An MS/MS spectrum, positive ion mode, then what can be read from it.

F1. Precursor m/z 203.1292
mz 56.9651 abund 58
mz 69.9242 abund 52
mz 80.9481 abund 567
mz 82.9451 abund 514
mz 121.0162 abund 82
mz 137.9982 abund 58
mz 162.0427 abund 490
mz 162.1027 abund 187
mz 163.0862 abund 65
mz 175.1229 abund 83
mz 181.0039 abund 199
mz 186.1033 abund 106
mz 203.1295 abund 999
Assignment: Ion formula probably C11H15N4+. The call may need more than this one scan. Elutes at 458 s.

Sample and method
Source given for the study: environmental samples
Instrument: Q Exactive
Preparation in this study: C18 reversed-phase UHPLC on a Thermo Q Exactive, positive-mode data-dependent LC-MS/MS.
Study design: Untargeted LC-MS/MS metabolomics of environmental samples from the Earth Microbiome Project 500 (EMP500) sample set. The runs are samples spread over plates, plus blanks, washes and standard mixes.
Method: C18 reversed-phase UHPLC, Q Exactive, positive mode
Project: EMP 500 Metabolomics
